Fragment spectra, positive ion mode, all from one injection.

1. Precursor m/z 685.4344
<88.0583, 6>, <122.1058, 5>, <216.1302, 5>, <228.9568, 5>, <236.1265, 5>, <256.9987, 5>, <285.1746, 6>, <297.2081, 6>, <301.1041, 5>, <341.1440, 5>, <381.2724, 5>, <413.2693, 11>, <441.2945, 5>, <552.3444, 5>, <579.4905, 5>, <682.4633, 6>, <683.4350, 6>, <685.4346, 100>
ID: The ion is C42H63NaO4P+. Another ion of the same compound would help confirm this. Retention time: 9.9 min.

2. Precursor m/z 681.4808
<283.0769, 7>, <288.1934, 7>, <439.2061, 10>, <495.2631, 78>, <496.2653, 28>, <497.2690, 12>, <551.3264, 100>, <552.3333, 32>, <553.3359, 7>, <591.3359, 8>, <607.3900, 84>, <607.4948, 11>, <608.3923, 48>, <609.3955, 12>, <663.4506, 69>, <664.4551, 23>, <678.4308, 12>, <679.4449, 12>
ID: Likely Tris(2,4-di-tert-butylphenyl)phosphate, CC(C)(C)c1ccc(OP(=O)(Oc2ccc(C(C)(C)C)cc2C(C)(C)C)Oc2ccc(C(C)(C)C)cc2C(C)(C)C)c(C(C)(C)C)c1 (C42H63O4P, [M+NH4]+). Class: Organic phosphoric acids and derivatives. What was isolated is the M+1 isotope of that ion. Retention time: 10.0 min.

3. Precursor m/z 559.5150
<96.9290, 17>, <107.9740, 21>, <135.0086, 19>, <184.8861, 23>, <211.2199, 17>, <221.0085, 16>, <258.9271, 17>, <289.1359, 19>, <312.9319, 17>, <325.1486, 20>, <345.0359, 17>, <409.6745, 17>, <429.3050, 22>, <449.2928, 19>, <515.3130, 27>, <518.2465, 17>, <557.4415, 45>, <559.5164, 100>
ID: Best ion formula, uncertain: C34H68N2NaO2+. Another ion of the same compound would help confirm this. Some main peaks are unassigned, so the spectrum may be mixed. Retention time: 10.7 min.

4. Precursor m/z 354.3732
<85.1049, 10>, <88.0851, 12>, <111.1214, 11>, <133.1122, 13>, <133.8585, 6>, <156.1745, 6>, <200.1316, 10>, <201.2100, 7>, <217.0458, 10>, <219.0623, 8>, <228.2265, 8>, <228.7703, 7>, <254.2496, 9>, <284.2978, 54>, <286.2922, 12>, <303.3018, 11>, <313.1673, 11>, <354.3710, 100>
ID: The ion is C23H48NO+. A better scan would help confirm this. Some main peaks are unassigned, so the spectrum may be mixed. Retention time: 10.4 min.

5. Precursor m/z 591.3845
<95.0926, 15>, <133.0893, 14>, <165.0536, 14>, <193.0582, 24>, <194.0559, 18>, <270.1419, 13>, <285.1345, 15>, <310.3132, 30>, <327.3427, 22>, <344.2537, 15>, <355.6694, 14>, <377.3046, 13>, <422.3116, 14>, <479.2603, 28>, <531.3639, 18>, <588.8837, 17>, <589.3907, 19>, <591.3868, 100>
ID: Best ion formula, uncertain: C34H55O8+. A better scan would help confirm this. Some main peaks are unassigned, so the spectrum may be mixed. Retention time: 10.2 min.

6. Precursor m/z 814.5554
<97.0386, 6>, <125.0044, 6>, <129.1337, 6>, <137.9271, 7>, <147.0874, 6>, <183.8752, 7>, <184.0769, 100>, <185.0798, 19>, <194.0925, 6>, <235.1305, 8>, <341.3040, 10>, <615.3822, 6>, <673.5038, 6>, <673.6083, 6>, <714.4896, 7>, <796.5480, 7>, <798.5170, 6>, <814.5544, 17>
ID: Best ion formula, uncertain: C44H81NO10P+. Retention time: 9.5 min.

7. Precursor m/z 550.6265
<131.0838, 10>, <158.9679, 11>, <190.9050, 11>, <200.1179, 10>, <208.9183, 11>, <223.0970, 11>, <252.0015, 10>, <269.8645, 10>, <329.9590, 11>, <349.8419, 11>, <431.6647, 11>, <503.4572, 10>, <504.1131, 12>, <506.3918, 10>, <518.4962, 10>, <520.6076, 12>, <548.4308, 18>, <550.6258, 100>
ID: Best ion formula, uncertain: C38H80N+. A better scan would help confirm this. Some main peaks are unassigned, so the spectrum may be mixed. Retention time: 10.6 min.

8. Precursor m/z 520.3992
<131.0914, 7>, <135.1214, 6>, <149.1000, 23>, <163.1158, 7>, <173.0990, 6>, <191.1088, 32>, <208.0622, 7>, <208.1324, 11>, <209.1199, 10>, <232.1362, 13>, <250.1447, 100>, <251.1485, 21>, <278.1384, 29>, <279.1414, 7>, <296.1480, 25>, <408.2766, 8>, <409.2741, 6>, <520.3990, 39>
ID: Best ion formula, uncertain: C31H54NO5+. A better scan would help confirm this. Retention time: 10.3 min.
Peak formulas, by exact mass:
- 208.1324 C12H18NO2+
- 209.1199 C15H15N+•
- 250.1447 C14H20NO3+
- 278.1384 C15H20NO4+
- 296.1480 C15H22NO5+
- 408.2766 C23H38NO5+ (C8H16 lost)
- 520.3990 C31H54NO5+ precursor

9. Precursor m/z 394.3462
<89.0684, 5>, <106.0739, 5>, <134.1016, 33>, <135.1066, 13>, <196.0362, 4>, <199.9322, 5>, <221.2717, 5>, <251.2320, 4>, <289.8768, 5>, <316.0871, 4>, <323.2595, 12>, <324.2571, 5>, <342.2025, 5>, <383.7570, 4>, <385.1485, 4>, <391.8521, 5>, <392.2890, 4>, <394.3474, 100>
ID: The ion is C28H44N+. A better scan would help confirm this. Retention time: 10.7 min.

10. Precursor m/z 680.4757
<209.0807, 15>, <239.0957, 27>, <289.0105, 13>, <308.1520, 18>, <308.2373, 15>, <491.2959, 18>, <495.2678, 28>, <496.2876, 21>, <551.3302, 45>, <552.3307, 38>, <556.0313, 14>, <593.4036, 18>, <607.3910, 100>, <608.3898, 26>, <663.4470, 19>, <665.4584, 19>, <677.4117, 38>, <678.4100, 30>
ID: Best ion formula, uncertain: C42H67NO4P+. A better scan would help confirm this. Retention time: 10.3 min.

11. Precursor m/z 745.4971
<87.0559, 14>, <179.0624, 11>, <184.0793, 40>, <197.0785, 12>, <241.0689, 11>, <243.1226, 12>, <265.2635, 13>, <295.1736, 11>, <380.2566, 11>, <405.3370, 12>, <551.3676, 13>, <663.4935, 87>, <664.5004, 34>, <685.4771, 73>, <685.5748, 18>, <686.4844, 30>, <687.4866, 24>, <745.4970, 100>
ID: Precursor loses C2H4O2 to 685.4771. By mass alone: 87.0559 C3H7N2O+. Retention time: 9.7 min.

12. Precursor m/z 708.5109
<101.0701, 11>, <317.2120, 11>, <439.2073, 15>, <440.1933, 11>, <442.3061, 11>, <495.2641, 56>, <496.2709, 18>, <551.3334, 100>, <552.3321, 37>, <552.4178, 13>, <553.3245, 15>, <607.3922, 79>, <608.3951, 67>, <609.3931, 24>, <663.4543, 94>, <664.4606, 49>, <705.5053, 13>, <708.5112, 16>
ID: Best ion formula, uncertain: C49H67NNaO+. A better scan would help confirm this. Retention time: 10.0 min.
Peak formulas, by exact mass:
- 442.3061 C29H41NNaO+
- 495.2641 C35H36NaO+
- 496.2709 C35H37NaO+•
- 607.3922 C43H52NaO+ (C6H15N lost)
- 608.3951 C43H53NaO+•
- 609.3931 C42H52NNaO+•
- 663.4543 C47H60NaO+ (C2H7N lost)
- 664.4606 C47H61NaO+•
- 708.5112 C49H67NNaO+ precursor

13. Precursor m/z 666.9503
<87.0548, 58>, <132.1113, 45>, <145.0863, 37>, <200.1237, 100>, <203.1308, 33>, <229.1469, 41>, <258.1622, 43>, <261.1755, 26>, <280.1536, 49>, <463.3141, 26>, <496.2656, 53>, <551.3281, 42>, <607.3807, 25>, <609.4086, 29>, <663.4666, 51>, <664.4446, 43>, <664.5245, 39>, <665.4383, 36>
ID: By mass alone: 145.0863 C7H13O3+, 87.0548 C3H7N2O+. Retention time: 9.8 min.

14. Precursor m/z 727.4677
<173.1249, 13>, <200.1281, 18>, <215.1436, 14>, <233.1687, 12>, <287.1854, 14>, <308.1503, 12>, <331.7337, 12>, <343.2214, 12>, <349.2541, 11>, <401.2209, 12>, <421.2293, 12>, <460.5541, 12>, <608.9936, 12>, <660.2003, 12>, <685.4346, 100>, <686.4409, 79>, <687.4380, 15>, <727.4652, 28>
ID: Not annotated. Retention time: 10.4 min.

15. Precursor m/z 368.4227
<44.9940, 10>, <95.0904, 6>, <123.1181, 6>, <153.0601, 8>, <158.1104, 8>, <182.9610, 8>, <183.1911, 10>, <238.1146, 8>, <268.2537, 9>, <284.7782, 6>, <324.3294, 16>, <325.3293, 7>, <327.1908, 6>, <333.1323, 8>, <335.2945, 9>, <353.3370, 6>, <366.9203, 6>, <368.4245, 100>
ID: Best ion formula, uncertain: C25H54N+. A better scan would help confirm this. Retention time: 10.0 min.

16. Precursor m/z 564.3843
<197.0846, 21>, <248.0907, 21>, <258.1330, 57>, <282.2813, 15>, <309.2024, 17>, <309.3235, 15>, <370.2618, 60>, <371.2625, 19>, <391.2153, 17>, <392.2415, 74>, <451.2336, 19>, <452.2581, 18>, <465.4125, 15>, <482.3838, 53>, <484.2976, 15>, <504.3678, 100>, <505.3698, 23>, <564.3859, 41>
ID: Unassigned. Retention time: 9.5 min.

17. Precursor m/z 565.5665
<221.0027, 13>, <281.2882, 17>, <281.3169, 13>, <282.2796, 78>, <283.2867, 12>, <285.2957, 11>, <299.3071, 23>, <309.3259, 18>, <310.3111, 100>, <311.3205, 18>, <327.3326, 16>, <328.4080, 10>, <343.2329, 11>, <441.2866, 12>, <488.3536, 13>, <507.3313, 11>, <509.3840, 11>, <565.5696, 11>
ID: Best ion formula, uncertain: C36H73N2O2+. Retention time: 10.8 min.
Peak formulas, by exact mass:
- 282.2796 C18H36NO+
- 299.3071 C18H39N2O+
- 309.3259 C20H41N2+
- 310.3111 C20H40NO+
- 565.5696 C36H73N2O2+ precursor
Possible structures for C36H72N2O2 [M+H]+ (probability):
- 0.20 N-[2-(hexadecanoylamino)ethyl]octadecanamide, CCCCCCCCCCCCCCCCCC(=O)NCCNC(=O)CCCCCCCCCCCCCCC
- 0.08 N-[4-(hexadecanoylamino)butyl]hexadecanamide, CCCCCCCCCCCCCCCC(=O)NCCCCNC(=O)CCCCCCCCCCCCCCC
- 0.72 not listed

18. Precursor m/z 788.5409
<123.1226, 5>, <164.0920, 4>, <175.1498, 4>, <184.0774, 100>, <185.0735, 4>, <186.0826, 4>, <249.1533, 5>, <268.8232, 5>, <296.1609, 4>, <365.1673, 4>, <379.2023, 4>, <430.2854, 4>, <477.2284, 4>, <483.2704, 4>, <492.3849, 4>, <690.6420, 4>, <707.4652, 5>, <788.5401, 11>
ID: The ion is C42H79NO10P+. Retention time: 9.4 min.

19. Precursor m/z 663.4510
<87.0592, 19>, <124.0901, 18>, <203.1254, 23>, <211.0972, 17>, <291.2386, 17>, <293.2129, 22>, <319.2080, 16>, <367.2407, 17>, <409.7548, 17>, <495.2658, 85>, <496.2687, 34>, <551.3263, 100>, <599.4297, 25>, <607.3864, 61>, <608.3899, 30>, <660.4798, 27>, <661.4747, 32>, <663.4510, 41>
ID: [M+H]+ of C42H63O4P; a weak lead is Tris(2,4-di-tert-butylphenyl)phosphate, CC(C)(C)c1ccc(OP(=O)(Oc2ccc(C(C)(C)C)cc2C(C)(C)C)Oc2ccc(C(C)(C)C)cc2C(C)(C)C)c(C(C)(C)C)c1 or something close to it. Some main peaks are unassigned, so the spectrum may be mixed. Retention time: 9.8 min.

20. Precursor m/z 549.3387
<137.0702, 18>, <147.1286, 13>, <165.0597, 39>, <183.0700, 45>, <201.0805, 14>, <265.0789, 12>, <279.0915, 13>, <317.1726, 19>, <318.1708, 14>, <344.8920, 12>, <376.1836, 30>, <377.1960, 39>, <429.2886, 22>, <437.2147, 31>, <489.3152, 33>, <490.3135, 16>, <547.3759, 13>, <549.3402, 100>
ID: Unassigned. Retention time: 9.7 min.

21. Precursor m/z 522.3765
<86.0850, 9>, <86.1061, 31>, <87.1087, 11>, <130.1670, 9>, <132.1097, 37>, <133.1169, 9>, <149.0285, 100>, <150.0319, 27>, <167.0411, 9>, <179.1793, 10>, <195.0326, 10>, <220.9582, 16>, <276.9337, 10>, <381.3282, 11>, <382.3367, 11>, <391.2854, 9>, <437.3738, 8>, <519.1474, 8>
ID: Best ion formula, uncertain: C30H52NO6+. A better scan would help confirm this. Some main peaks are unassigned, so the spectrum may be mixed. Retention time: 9.9 min.

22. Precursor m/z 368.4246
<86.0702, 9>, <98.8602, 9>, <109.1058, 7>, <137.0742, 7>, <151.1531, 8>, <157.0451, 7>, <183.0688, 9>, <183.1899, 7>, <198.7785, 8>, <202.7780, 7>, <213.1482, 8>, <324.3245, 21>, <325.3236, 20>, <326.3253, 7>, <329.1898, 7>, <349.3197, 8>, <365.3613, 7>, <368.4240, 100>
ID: Best ion formula, uncertain: C25H54N+. Retention time: 10.5 min.

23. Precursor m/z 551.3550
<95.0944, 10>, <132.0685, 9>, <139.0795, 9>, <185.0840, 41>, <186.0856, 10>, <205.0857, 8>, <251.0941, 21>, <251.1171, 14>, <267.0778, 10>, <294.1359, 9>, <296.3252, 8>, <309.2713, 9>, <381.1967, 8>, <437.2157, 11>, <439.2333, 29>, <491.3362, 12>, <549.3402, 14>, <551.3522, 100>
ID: Best ion formula, uncertain: C29H52NaO8+. A better scan would help confirm this. Retention time: 9.4 min.

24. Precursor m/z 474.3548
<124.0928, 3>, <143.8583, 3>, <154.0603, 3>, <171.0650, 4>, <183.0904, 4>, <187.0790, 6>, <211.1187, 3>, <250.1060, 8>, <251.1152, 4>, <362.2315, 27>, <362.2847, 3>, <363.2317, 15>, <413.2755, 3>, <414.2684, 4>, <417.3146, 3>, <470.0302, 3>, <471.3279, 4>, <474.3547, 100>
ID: Best ion formula, uncertain: C29H48NO4+. A better scan would help confirm this. Retention time: 9.9 min.

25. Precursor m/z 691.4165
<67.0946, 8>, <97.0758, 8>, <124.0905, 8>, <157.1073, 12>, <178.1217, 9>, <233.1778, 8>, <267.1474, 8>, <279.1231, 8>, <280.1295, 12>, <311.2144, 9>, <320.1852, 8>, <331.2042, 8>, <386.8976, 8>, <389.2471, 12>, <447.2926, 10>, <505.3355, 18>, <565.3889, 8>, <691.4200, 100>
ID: Best ion formula, uncertain: C40H60NaO8+. Another ion of the same compound would help confirm this. Retention time: 9.4 min.

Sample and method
Species: Mus musculus
Acquired on: maXis
Study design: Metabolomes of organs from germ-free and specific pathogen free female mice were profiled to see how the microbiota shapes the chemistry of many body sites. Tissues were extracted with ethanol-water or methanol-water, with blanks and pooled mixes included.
Run details: health: healthy; sex: female; extract: ethanol-water (9:1); genotype: specific pathogen free; method: extraction ethanol-water (9:1); C18 positive ESI
Data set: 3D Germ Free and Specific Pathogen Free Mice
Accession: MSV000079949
